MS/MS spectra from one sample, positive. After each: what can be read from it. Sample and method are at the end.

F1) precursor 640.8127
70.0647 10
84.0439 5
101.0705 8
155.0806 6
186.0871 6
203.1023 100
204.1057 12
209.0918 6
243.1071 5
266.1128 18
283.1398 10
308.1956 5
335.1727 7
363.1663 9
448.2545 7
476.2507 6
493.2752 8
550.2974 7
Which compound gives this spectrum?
Low-mass fragments fit 101.0705 C4H9N2O+, 84.0439 C4H6NO+, 70.0647 C4H8N+. It comes off at 168 s.

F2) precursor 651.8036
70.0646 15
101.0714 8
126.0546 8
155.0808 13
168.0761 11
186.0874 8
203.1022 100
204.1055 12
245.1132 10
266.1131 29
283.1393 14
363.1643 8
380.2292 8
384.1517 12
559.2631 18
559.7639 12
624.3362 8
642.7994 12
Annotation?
Low-mass fragments fit 168.0761 C7H10N3O2+, 101.0714 C4H9N2O+, 70.0646 C4H8N+. Commonly read as 70.0646 (proline immonium), though other structures fit. It comes off at 168 s.

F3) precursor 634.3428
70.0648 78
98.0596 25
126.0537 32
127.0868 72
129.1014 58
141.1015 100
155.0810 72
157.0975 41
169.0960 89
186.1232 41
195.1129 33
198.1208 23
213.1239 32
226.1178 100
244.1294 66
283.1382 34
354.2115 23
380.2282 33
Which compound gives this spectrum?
Low-mass fragments fit 127.0868 C6H11N2O+, 70.0648 C4H8N+. Commonly read as 70.0648 (proline immonium), though other structures fit. It comes off at 169 s.

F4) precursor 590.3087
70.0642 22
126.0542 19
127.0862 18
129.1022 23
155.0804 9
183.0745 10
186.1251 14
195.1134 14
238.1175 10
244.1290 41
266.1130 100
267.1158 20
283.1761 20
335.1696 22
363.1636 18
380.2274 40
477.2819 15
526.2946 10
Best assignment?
Not annotated. It comes off at 170 s.

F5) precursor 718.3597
167.0815 54 C8H11N2O2+
185.0917 47 C8H13N2O3+
256.1651 24 C12H22N3O3+
266.1494 77 C13H20N3O3+
284.1601 81 C13H22N3O4+
365.1453 49
383.1559 65
397.2439 34
401.1652 23
454.2283 25
464.2128 38
482.2233 100
483.2270 32
500.2338 49
502.2852 66
595.3069 23
613.3162 42
718.3605 23 precursor
Annotation?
C30H52N7O13+; most likely C30H51N7O13 as [M+H]+. No structure assigned. Confidence 0.73. It comes off at 171 s.

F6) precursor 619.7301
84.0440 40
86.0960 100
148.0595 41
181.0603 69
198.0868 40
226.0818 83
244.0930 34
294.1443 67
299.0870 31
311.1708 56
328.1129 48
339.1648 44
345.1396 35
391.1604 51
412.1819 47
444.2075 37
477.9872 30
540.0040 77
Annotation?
Low-mass fragments fit 86.0960 C5H12N+, 84.0440 C4H6NO+. Commonly read as 86.0960 (leucine or isoleucine immonium), 84.0440 (glutamate or glutamine fragment), though other structures fit. It comes off at 174 s.

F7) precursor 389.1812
116.0701 72 C5H10NO2+
120.0803 11 C8H10N+
130.0648 88 C9H8N+
131.0678 8
132.0802 24 C9H10N+
142.0646 9 C10H8N+
156.0805 40 C11H10N+
159.0912 100 C10H11N2+
160.0943 11
170.0597 26 C11H8NO+
174.0907 15 C11H12NO+
183.0910 12 C12H11N2+
187.0861 11 C11H11N2O+
201.1020 18 C12H13N2O+
203.1021 32 C8H15N2O4+
213.0872 8 C9H13N2O4+
229.0963 16 C13H13N2O2+
257.0911 16 C14H13N2O3+
What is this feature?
[M+H]+ of C19H24N4O5; probably NC(Cc1c[nH]c2ccccc12)C(=O)NC(CO)C(=O)N1CCCC1C(=O)O or a near isomer. Class: Carboxylic acids and derivatives. Confidence 0.78. It comes off at 175 s.
Ranked candidates for C19H24N4O5 [M+H]+: 78% NC(Cc1c[nH]c2ccccc12)C(=O)NC(CO)C(=O)N1CCCC1C(=O)O; 22% something else

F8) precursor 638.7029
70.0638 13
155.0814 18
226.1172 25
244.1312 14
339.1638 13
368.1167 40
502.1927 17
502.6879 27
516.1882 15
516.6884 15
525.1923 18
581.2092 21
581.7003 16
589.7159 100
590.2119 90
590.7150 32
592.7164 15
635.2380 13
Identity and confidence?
Not annotated. It comes off at 175 s.

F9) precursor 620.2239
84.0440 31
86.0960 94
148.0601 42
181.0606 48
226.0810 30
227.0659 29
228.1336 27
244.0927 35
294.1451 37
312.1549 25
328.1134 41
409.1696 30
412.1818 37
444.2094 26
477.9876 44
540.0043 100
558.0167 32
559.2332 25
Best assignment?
Low-mass fragments fit 86.0960 C5H12N+, 84.0440 C4H6NO+. Commonly read as 86.0960 (leucine or isoleucine immonium), 84.0440 (glutamate or glutamine fragment), though other structures fit. It comes off at 176 s.

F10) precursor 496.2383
86.0968 6 C5H12N+
115.0498 14 C4H7N2O2+
119.0479 4
136.0750 100 C8H10NO+
137.0777 7
157.0602 28 C6H9N2O3+
167.0428 8
174.0857 15
185.0556 19 C7H9N2O4+
202.0818 50 C7H12N3O4+
203.0848 7
230.1122 6
233.0900 4
250.1180 10 C12H16N3O3+
284.1614 5 C13H22N3O4+
295.1646 16 C15H23N2O4+
320.1238 21 C15H18N3O5+
365.1470 5
What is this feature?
Ion formula probably C22H34N5O8+. A better scan would help confirm this. Confidence 0.70. It comes off at 176 s.

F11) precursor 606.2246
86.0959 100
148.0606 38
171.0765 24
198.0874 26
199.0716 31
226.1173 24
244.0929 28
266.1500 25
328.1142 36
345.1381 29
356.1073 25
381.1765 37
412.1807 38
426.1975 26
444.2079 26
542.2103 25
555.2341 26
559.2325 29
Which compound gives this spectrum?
Neutral losses: CH2O2 + H2O to 542.2103. Low-mass fragments fit 171.0765 C7H11N2O3+, 86.0959 C5H12N+. Commonly read as 86.0959 (leucine or isoleucine immonium), though other structures fit. It comes off at 176 s.

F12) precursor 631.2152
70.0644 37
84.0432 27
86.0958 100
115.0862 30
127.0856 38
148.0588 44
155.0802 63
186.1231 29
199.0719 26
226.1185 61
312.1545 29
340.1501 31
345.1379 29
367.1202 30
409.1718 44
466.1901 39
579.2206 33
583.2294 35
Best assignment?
Low-mass fragments fit 115.0862 C5H11N2O+, 86.0958 C5H12N+, 70.0644 C4H8N+. Commonly read as 86.0958 (leucine or isoleucine immonium), 70.0644 (proline immonium), though other structures fit. It comes off at 177 s.

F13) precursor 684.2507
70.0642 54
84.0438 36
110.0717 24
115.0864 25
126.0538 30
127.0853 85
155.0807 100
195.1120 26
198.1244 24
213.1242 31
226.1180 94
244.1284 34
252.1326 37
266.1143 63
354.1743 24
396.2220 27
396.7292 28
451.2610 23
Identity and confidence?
Low-mass fragments fit 115.0864 C5H11N2O+, 84.0438 C4H6NO+, 70.0642 C4H8N+. Commonly read as 84.0438 (glutamate or glutamine fragment), 70.0642 (proline immonium), though other structures fit. It comes off at 179 s.

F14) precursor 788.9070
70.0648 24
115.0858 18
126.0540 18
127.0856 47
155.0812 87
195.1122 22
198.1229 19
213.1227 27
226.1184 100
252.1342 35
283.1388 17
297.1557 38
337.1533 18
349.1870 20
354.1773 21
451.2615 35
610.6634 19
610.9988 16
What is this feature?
Low-mass fragments fit 115.0858 C5H11N2O+, 70.0648 C4H8N+. Commonly read as 70.0648 (proline immonium), though other structures fit. It comes off at 180 s.

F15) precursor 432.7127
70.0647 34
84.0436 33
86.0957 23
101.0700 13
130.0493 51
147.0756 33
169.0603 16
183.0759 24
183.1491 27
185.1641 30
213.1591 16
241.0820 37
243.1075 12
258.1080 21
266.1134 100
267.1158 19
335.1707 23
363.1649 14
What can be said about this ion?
Low-mass fragments fit 169.0603 C7H9N2O3+, 147.0756 C5H11N2O3+, 130.0493 C5H8NO3+, 86.0957 C5H12N+, 84.0436 C4H6NO+, 70.0647 C4H8N+. Commonly read as 86.0957 (leucine or isoleucine immonium), 84.0436 (glutamate or glutamine fragment), 70.0647 (proline immonium), though other structures fit. It comes off at 181 s.

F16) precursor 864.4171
147.0759 21 C5H11N2O3+
258.1083 22 C10H16N3O5+
266.1129 81 C12H16N3O4+
275.1342 25 C10H19N4O5+
335.1707 59
363.1653 81
372.1507 21
389.1764 52
448.2537 75
449.2570 21
476.2484 100
477.2515 28
533.2699 55
590.2913 18
696.3641 67
697.3667 24
718.3484 23
864.4162 29 precursor
Which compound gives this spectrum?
Ion formula probably C37H58N11O13+. Confidence 0.58. It comes off at 181 s.
Ranked candidates for C37H57N11O13 [M+H]+: 7% CCC(C)C(NC(=O)C1CCCN1C(=O)C1CCCN1C(=O)CNC(=O)C1CCC(=O)N1)C(=O)NCC(=O)NCC(=O)NC(CCC(N)=O)C(=O)NC(CCC(N)=O)C(=O)O (in silico); 3% CC(C)CC(NC(=O)C1CCCN1C(=O)C1CCCN1C(=O)CNC(=O)C1CCC(=O)N1)C(=O)NCC(=O)NCC(=O)NC(CCC(N)=O)C(=O)NC(CCC(N)=O)C(=O)O (in silico); 90% something else

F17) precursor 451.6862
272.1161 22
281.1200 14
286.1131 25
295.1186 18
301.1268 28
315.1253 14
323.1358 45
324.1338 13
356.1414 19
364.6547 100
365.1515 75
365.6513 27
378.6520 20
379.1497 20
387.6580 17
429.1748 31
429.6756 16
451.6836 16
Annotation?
Unknown. It comes off at 181 s.

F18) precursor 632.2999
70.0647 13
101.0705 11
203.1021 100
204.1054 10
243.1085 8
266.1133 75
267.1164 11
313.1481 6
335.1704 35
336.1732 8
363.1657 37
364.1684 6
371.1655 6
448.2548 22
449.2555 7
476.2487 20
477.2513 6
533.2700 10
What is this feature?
Low-mass fragments fit 101.0705 C4H9N2O+, 70.0647 C4H8N+. It comes off at 183 s.

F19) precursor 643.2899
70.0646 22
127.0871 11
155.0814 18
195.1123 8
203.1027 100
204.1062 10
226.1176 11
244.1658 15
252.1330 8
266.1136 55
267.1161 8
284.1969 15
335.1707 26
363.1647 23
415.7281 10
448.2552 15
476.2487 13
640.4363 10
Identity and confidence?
Low-mass fragments fit 127.0871 C6H11N2O+, 70.0646 C4H8N+. Commonly read as 70.0646 (proline immonium), though other structures fit. It comes off at 183 s.

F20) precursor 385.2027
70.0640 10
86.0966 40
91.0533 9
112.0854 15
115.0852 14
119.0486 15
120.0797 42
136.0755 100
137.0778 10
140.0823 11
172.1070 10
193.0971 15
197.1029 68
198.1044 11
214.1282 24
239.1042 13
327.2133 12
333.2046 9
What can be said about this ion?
Low-mass fragments fit 86.0966 C5H12N+. Commonly read as 86.0966 (leucine or isoleucine immonium), though other structures fit. It comes off at 184 s.

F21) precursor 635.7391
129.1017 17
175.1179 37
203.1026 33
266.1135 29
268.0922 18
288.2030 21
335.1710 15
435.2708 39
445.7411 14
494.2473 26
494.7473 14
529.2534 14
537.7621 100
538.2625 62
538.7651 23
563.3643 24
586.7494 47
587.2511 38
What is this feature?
Neutral losses: H3PO4 to 537.7621. It comes off at 186 s.

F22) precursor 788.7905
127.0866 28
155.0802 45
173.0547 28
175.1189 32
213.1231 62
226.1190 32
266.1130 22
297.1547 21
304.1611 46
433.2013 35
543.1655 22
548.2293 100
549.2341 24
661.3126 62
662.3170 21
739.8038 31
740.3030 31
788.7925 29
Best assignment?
Unassigned. It comes off at 186 s.

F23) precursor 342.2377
70.0655 18 C4H8N+
84.0434 3
84.0799 4
86.0960 100 C5H12N+
87.1004 4
110.0706 13 C5H8N3+
116.0699 87 C5H10NO2+
120.0800 4 C8H10N+
129.1026 4
142.1232 5 C8H16NO+
143.1176 9 C7H15N2O+
169.1325 6
187.1426 39
199.1800 52 C11H23N2O+
200.1839 5
229.1537 13 C11H21N2O3+
235.1187 5
245.1829 4
What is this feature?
[M+H]+ of C17H31N3O4; a weak lead is Ile-Ile-Pro, CCC(C)C(N)C(=O)NC(C(=O)N1CCCC1C(=O)O)C(C)CC or something close to it. Class: Carboxylic acids and derivatives. Confidence 0.52. It comes off at 186 s.
Ranked candidates for C17H31N3O4 [M+H]+: 24% Ile-Ile-Pro, CCC(C)C(N)C(=O)NC(C(=O)N1CCCC1C(=O)O)C(C)CC; 8% Ile-Leu-Pro, CCC(C)C(N)C(=O)NC(CC(C)C)C(=O)N1CCCC1C(=O)O; 5% Leu-Ile-Pro, CCC(C)C(NC(=O)C(N)CC(C)C)C(=O)N1CCCC1C(=O)O; 5% Leu-Leu-Pro, CC(C)CC(N)C(=O)NC(CC(C)C)C(=O)N1CCCC1C(=O)O; 58% something else

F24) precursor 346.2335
70.0630 3
84.0801 13 C5H10N+
86.0961 25 C5H12N+
101.0710 10 C4H9N2O+
110.0717 20 C5H8N3+
120.0812 6 C8H10N+
126.0905 3
129.1010 7
132.1012 5 C6H14NO2+
136.0767 6 C8H10NO+
139.0967 3
142.1224 26 C8H16NO+
143.1186 12 C7H15N2O+
169.1320 6
176.1184 3
187.1445 100 C9H19N2O2+
188.1461 5
235.1175 3
Best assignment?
[M+H]+ of C16H31N3O5; a weak lead is Thr-Leu-Ile, CCC(C)C(NC(=O)C(CC(C)C)NC(=O)C(N)C(C)O)C(=O)O or something close to it. Class: Polypeptides. Confidence 0.51. It comes off at 188 s.
Ranked candidates for C16H31N3O5 [M+H]+: 10% Thr-Ile-Leu, CCC(C)C(NC(=O)C(N)C(C)O)C(=O)NC(CC(C)C)C(=O)O; 8% Thr-Ile-Ile, CCC(C)C(NC(=O)C(NC(=O)C(N)C(C)O)C(C)CC)C(=O)O; 5% Thr-Leu-Ile, CCC(C)C(NC(=O)C(CC(C)C)NC(=O)C(N)C(C)O)C(=O)O; 4% Thr-Leu-Leu, CC(C)CC(NC(=O)C(CC(C)C)NC(=O)C(N)C(C)O)C(=O)O; 73% something else

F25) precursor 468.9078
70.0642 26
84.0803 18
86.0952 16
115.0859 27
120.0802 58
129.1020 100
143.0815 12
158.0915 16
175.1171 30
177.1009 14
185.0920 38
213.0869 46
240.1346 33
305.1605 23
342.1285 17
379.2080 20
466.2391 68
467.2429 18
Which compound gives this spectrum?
Low-mass fragments fit 158.0915 C6H12N3O2+, 143.0815 C6H11N2O2+, 120.0802 C8H10N+, 115.0859 C5H11N2O+, 84.0803 C5H10N+, 70.0642 C4H8N+. Commonly read as 120.0802 (phenylalanine immonium), 84.0803 (lysine or pipecolate immonium), 70.0642 (proline immonium), though other structures fit. It comes off at 191 s.

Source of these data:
Species: Homo sapiens
Acquired on: maXis
Study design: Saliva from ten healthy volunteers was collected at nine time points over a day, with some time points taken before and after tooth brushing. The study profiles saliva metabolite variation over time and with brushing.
Sample metadata: material: saliva; extract: methanol; time: time point 7
Title: SEED - Saliva Metabolomics
